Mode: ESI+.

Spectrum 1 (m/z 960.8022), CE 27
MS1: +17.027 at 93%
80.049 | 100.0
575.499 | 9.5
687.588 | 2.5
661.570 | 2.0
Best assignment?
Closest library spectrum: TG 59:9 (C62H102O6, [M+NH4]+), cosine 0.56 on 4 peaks; too weak to name it. Retention 880 s.

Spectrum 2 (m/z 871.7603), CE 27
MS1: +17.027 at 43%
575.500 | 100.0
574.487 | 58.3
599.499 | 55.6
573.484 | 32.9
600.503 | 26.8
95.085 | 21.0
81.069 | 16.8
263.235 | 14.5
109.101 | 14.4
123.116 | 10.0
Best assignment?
Best ion formula, uncertain: C55H100NO6+. Retention 881 s.

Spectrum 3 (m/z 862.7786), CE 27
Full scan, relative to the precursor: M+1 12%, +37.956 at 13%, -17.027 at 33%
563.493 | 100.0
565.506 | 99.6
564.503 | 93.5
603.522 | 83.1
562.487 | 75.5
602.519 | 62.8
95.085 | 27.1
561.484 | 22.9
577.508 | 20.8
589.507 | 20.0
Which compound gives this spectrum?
Best ion formula, uncertain: C54H102NO6+. Class: Glycerolipids. What was isolated is the M+2 isotope of that ion. Confidence 0.85. Retention 881 s.

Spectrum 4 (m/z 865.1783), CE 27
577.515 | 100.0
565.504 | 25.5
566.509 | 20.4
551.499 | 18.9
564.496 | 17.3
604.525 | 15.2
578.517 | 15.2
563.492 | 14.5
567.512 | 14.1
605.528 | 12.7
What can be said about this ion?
Unassigned. Retention 882 s.

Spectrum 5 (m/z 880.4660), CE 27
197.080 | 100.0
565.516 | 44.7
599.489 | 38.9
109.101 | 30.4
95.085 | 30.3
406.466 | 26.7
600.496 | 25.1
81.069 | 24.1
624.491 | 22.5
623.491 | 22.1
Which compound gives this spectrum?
Small ions: 109.101 C8H13+, 95.085 C7H11+, 81.069 C6H9+. The spectrum may be mixed. Retention 882 s.

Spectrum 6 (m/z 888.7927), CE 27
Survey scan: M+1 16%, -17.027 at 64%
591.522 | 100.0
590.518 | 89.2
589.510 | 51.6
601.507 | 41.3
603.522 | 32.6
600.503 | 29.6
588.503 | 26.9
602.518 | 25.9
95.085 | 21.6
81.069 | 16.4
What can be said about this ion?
Best ion formula, uncertain: C56H104NO6+. Class: Glycerolipids. What was isolated is the M+2 isotope of that ion. Confidence 0.88. Retention 883 s.

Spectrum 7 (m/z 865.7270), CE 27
865.719 | 100.0 "C54H98NaO6+ precursor"
578.518 | 15.1
623.498 | 9.9 "C39H68NaO4+"
583.465 | 8.4
585.481 | 7.3
577.515 | 6.9
563.498 | 4.8
561.485 | 3.9
552.503 | 3.7
601.515 | 3.6
Which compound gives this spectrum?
C54H98NaO6+; most likely C54H98O6 as [M+Na]+. No structure assigned. Class: Glycerolipids. Confidence 0.85. The spectrum may be mixed. Retention 883 s.

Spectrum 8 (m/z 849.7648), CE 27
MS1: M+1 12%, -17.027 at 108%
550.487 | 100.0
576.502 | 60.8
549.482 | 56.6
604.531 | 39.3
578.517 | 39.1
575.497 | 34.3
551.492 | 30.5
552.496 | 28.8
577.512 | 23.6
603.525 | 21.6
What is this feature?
Ion formula C53H102NO6+; adduct and structure open. Class: Glycerolipids. What was isolated is the M+1 isotope of that ion. Confidence 0.94. Retention 885 s.

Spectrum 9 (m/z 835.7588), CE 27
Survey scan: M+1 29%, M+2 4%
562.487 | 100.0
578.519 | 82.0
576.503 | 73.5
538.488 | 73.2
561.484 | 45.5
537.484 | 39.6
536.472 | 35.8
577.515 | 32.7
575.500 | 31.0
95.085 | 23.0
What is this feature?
Best ion formula, uncertain: C52H100NO6+. Retention 886 s.

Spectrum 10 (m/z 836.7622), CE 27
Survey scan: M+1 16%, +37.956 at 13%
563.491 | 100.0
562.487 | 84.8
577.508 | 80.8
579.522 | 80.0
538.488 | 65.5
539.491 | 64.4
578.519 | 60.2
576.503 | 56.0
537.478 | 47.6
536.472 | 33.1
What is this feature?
Best ion formula, uncertain: C52H100NO6+. What was isolated is the M+2 isotope of that ion. Confidence 0.83. Retention 886 s.

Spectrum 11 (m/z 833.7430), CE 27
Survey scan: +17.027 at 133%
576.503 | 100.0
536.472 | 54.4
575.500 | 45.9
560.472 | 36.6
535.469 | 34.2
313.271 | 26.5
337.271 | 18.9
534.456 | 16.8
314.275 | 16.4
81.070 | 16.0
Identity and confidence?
Best ion formula, uncertain: C52H98NO6+. Retention 887 s.

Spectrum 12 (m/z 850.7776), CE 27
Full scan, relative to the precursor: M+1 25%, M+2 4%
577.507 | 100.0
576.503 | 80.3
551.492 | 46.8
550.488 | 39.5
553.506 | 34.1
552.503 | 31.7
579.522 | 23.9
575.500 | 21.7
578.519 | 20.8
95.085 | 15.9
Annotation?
Ion formula C53H102NO6+; adduct and structure open. Class: Glycerolipids. What was isolated is the M+2 isotope of that ion. Confidence 0.93. Retention 888 s.

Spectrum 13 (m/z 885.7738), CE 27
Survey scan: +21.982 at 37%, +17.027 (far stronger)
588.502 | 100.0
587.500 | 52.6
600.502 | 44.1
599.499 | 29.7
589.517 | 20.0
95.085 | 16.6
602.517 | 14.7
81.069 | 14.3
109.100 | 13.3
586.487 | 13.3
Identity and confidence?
Best ion formula, uncertain: C56H102NO6+. Retention 888 s.

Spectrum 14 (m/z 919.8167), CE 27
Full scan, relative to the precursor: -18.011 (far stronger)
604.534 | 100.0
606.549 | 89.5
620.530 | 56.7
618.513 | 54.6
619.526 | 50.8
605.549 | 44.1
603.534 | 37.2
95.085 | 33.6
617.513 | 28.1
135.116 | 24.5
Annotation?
Best ion formula, uncertain: C57H108NO7+. Retention 888 s.

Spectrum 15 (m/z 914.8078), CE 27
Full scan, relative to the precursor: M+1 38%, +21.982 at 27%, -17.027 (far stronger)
617.541 | 100.0 "C40H73O4+"
616.533 | 85.1
601.507 | 85.0
600.501 | 44.1 "C38H66NO4+"
95.085 | 27.2 "C7H11+"
81.069 | 23.3 "C6H9+"
599.500 | 21.9 "C39H67O4+"
615.528 | 21.5 "C40H71O4+"
109.100 | 20.8 "C8H13+"
123.116 | 16.8 "C9H15+"
What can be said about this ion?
Ion formula C58H108NO6+; adduct and structure open. Class: Glycerolipids. This scan alone may not settle the call. Confidence 0.95. Retention 888 s.

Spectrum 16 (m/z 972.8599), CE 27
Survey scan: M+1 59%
116.070 | 100.0
659.592 | 64.0 "C43H79O4+"
615.496 | 46.2 "C39H67O5+"
116.081 | 42.4
904.741 | 36.2
675.589 | 32.9 "C43H79O5+"
95.085 | 31.3 "C7H11+"
601.516 | 26.2 "C39H69O4+"
599.503 | 20.0 "C39H67O4+"
81.070 | 18.4 "C6H9+"
What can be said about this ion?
Ion formula C61H114NO7+; adduct and structure open. This scan alone may not settle the call. Confidence 0.91. Retention 889 s.

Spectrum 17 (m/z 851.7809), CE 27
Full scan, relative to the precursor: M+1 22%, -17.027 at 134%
577.506 | 100.0 "C32H69N2O6+"
578.510 | 86.2 "C36H68NO4+"
576.503 | 47.3
553.506 | 43.8
552.500 | 34.0 "C34H66NO4+"
554.509 | 31.2 "C34H68NO4+"
551.492 | 27.9
95.085 | 15.0 "C7H11+"
550.487 | 14.9
579.522 | 13.6
Which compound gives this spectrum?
Best ion formula, uncertain: C52H103N2O6+. Another ion of the same compound would help confirm this. Confidence 0.74. Retention 889 s.

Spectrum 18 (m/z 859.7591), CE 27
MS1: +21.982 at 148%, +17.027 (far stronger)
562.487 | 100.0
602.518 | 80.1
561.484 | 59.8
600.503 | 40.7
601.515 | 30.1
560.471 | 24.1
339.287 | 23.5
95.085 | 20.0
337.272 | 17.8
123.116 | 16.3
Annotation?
Best ion formula, uncertain: C54H100NO6+. Retention 890 s.

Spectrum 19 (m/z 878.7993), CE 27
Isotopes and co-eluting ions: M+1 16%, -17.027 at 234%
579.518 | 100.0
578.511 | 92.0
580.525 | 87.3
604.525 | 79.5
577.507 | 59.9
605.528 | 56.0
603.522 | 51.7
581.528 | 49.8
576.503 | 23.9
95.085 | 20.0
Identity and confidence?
Small ions: 95.085 C7H11+. Retention 890 s.

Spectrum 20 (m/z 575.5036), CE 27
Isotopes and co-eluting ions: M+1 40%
575.500 | 100.0 "C37H67O4+ precursor"
95.085 | 27.1 "C7H11+"
81.069 | 19.2 "C6H9+"
109.101 | 19.0 "C8H13+"
123.116 | 14.2 "C9H15+"
263.235 | 10.7 "C18H31O+"
83.085 | 8.0 "C6H11+"
137.132 | 6.7 "C10H17+"
97.101 | 6.2 "C7H13+"
85.101 | 6.1 "C6H13+"
Annotation?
C37H67O4+; most likely C37H68O5 as [M+H-H2O]+. No structure assigned. Class: Glycerolipids. This scan alone may not settle the call. Confidence 0.89. Retention 890 s.

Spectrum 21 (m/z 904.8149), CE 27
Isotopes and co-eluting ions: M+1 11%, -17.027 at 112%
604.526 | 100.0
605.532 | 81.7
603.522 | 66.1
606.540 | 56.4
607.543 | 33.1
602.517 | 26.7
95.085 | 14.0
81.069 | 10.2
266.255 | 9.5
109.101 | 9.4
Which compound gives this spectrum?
Best ion formula, uncertain: C57H108NO6+. Class: Glycerolipids. What was isolated is the M+2 isotope of that ion. Confidence 0.87. Retention 891 s.

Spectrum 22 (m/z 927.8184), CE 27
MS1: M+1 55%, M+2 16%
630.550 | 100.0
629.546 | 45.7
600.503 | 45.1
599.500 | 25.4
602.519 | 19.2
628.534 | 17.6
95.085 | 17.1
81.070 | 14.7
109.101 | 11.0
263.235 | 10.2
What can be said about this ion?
Best ion formula, uncertain: C59H108NO6+. Retention 892 s.

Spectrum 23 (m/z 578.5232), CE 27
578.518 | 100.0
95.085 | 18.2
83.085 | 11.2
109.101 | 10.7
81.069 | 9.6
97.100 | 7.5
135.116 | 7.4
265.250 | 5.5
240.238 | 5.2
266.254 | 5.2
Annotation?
Small ions: 97.100 C7H13+, 83.085 C6H11+, 81.069 C6H9+. Retention 892 s.

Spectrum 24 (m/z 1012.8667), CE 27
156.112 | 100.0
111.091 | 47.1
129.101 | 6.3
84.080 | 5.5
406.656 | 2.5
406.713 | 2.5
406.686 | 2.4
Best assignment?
Small ions: 111.091 C6H11N2+, 84.080 C5H10N+. Retention 894 s.

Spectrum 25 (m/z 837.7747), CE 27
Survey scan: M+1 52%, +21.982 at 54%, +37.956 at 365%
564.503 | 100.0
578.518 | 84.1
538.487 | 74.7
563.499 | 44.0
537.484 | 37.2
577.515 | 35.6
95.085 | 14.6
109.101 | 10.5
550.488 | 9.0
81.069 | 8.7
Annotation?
Small ions: 95.085 C7H11+, 81.069 C6H9+. Retention 895 s.

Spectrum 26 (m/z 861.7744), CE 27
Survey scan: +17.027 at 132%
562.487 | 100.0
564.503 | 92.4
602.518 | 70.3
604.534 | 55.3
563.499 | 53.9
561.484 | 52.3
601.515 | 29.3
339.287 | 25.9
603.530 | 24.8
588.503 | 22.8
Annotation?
Best ion formula, uncertain: C54H102NO6+. Retention 896 s.

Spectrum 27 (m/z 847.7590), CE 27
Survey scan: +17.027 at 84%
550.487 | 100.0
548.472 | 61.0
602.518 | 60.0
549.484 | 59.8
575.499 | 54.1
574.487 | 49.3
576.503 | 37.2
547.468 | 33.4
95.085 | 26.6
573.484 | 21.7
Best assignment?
No confident match or formula. Retention 896 s.

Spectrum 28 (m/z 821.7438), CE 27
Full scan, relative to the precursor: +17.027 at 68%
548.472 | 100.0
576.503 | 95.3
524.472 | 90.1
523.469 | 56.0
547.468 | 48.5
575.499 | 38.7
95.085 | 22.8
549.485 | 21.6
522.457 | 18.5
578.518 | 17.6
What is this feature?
Best ion formula, uncertain: C51H98NO6+. Retention 897 s.

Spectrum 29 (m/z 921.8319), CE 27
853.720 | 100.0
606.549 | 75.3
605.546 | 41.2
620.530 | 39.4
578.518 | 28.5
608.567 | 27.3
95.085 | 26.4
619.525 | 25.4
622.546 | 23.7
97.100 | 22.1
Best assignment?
Ion formula C57H110NO7+; adduct and structure open. What was isolated is the M+1 isotope of that ion. Confidence 0.96. Retention 897 s.

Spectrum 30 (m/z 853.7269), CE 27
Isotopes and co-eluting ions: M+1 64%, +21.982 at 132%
853.719 | 100.0 "C53H98NaO6+ precursor"
597.481 | 16.0 "C37H66NaO4+"
575.499 | 9.6
573.481 | 5.0
579.513 | 3.6 "C38H68NaO2+"
94.856 | 3.0
551.500 | 2.9
571.467 | 2.7
578.510 | 2.4
599.495 | 2.1
What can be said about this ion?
C53H98NaO6+; most likely C53H98O6 as [M+Na]+. No structure assigned. Class: Glycerolipids. Confidence 0.89. Retention 897 s.

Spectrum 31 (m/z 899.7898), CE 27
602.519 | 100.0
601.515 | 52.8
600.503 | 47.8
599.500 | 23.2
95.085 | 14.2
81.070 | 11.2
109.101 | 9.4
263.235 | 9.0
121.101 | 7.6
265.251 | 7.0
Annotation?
Best ion formula, uncertain: C57H104NO6+. Retention 898 s.

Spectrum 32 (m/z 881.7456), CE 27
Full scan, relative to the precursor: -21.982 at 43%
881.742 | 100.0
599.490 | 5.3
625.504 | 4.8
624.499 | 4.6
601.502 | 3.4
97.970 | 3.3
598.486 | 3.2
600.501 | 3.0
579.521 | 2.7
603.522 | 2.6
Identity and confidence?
Ion formula C55H100NaO6+; adduct and structure open. What was isolated is the M+2 isotope of that ion. Retention 899 s.

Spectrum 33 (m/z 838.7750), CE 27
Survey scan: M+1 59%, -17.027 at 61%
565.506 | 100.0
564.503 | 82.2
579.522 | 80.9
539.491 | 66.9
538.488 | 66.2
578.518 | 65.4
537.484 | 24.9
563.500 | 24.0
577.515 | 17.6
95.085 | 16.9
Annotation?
Best ion formula, uncertain: C52H102NO6+. What was isolated is the M+2 isotope of that ion. Confidence 0.82. Retention 899 s.

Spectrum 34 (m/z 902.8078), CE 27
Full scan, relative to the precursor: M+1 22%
603.523 | 100.0
602.519 | 79.2
605.537 | 65.4
604.534 | 60.6
601.513 | 28.3 "C39H69O4+"
95.085 | 16.0 "C7H11+"
81.070 | 10.6 "C6H9+"
109.101 | 9.9 "C8H13+"
265.251 | 9.6 "C18H33O+"
121.100 | 8.4 "C9H13+"
What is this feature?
Best ion formula, uncertain: C57H108NO6+. Another ion of the same compound would help confirm this. Confidence 0.73. Retention 900 s.

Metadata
Organism or sample type: Helicoverpa armigera
Instrument: Thermo Fusion Tribrid Orbitrap
Treatment: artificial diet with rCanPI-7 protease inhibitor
Medium: artificial diet
Material: whole larvae
Method: positive mode
Time: late response (48 h)
This injection: chromatography: Reversed phase; ACQUITY UPLC HSS T3 (100 x 2.1mm,1.8um)
Title: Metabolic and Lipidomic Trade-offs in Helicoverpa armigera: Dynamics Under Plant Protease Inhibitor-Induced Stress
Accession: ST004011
